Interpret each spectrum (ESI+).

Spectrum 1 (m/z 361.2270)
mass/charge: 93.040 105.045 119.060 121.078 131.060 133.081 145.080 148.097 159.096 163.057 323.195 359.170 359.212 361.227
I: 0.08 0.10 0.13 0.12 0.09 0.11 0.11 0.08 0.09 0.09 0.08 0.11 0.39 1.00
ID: Small ions: 119.060 C7H7N2+, 105.045 C6H5N2+. No formula scored well. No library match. RT 1.4 min.

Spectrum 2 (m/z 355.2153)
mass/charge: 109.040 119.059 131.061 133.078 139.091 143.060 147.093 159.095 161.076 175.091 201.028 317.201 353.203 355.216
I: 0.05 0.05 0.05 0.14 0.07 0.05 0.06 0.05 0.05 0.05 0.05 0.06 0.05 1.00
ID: Small ions: 143.060 C9H7N2+, 109.040 C5H5N2O+. No formula scored well. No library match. RT 1.7 min.

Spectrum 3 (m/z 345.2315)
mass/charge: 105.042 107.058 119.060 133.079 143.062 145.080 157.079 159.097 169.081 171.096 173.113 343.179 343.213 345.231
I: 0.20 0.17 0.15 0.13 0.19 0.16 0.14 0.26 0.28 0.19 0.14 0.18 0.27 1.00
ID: Small ions: 119.060 C7H7N2+. No formula scored well. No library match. RT 2.7 min.

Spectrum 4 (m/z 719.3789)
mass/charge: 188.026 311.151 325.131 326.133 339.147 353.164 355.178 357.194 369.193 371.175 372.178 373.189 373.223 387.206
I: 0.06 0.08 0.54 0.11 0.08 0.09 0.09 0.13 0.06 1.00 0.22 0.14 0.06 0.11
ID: Tentative formulas, best first: C34H59N2O12S+ (100% of fragment height). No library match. RT 3.8 min.

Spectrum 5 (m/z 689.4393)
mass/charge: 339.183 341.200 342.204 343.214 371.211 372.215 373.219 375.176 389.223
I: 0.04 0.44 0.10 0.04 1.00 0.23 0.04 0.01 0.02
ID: Tentative formulas, best first: C38H61N2O9+ (96% of fragment height). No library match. RT 4.2 min.

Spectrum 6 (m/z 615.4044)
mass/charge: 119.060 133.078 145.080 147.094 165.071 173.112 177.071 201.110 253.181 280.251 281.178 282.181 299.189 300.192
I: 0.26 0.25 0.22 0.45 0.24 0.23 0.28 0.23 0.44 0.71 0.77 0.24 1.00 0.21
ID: Small ions: 119.060 C7H7N2+. No formula scored well. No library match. RT 4.6 min.

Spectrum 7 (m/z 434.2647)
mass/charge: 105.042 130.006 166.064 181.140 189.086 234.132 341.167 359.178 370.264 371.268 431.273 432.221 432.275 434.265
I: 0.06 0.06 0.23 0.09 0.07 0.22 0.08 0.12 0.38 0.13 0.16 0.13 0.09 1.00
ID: No formula scored well. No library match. RT 5.7 min.

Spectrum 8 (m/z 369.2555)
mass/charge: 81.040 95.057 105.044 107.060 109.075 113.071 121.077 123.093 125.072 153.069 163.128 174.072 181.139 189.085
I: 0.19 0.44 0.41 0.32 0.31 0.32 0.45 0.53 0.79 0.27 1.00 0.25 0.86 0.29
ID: Small ions: 113.071 C5H9N2O+, 107.060 C6H7N2+. No formula scored well. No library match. RT 5.7 min.

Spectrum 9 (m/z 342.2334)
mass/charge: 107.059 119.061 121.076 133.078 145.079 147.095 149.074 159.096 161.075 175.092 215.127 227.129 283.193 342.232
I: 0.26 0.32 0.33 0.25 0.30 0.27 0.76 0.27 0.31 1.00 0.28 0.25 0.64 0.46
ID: Small ions: 121.076 C7H9N2+, 119.061 C7H7N2+. No formula scored well. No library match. RT 6.7 min.

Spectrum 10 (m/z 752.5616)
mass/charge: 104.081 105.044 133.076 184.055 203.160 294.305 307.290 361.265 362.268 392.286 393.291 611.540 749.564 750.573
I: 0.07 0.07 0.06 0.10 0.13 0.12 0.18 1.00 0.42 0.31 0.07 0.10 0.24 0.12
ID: Small ions: 105.044 C6H5N2+. No formula scored well. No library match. RT 7.2 min.

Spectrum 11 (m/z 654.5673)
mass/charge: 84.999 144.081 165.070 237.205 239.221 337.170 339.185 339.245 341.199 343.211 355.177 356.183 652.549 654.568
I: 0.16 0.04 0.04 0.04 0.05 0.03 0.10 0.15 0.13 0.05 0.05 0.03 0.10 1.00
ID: Small ions: 165.070 C13H9+, 144.081 C10H10N+. No formula scored well. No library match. RT 8.0 min.

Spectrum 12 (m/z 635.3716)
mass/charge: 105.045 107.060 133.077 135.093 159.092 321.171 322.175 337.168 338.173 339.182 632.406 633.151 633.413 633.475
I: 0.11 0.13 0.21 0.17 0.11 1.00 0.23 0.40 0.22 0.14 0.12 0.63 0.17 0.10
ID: Small ions: 159.092 C10H11N2+, 107.060 C6H7N2+, 105.045 C6H5N2+. No formula scored well. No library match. RT 8.6 min.

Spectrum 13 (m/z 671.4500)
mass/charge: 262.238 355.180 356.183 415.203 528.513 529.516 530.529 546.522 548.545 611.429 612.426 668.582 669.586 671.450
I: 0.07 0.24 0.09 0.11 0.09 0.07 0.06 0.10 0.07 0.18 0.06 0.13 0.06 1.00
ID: Mass differences fit C2H4O2 to 611.429. No formula scored well. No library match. RT 8.7 min.

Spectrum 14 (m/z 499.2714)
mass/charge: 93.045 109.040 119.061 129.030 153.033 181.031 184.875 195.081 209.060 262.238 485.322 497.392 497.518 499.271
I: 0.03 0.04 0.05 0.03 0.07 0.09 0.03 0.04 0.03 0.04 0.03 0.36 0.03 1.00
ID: Small ions: 119.061 C7H7N2+, 109.040 C5H5N2O+, 93.045 C5H5N2+. No formula scored well. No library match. RT 9.4 min.

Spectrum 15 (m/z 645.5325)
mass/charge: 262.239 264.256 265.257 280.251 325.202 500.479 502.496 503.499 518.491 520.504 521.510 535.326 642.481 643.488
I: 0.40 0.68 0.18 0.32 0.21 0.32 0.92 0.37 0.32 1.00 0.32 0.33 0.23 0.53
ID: No formula scored well. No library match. RT 10.0 min.

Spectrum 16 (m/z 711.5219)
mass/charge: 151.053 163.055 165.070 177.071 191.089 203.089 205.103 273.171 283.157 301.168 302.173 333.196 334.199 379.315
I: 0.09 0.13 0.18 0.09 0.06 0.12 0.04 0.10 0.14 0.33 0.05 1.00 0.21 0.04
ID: Small ions: 165.070 C13H9+, 163.055 C13H7+. No formula scored well. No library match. RT 10.2 min.

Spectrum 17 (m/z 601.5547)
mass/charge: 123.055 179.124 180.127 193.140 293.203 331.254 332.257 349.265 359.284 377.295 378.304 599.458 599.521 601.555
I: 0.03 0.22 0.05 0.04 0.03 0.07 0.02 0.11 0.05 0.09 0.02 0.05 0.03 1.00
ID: Small ions: 123.055 C6H7N2O+. No formula scored well. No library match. RT 10.6 min.

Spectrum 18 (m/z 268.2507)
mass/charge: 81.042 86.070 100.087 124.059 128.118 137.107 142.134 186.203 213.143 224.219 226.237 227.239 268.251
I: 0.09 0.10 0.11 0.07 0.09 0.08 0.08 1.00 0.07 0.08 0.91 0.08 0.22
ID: Small ions: 142.134 C7H16N3+, 137.107 C8H13N2+, 100.087 C4H10N3+. No formula scored well. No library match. RT 12.1 min.

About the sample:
Source: Sarcophyton glaucum
MS platform: maXis
This injection: setting: marine, 5-30 m depth; extract: dichloromethane-methanol (1:1); method: C18 reverse phase, ESI positive, maXis; material: soft coral, dried
Dataset: Indonesian Marine Soft Coral in Sabang Island 2020
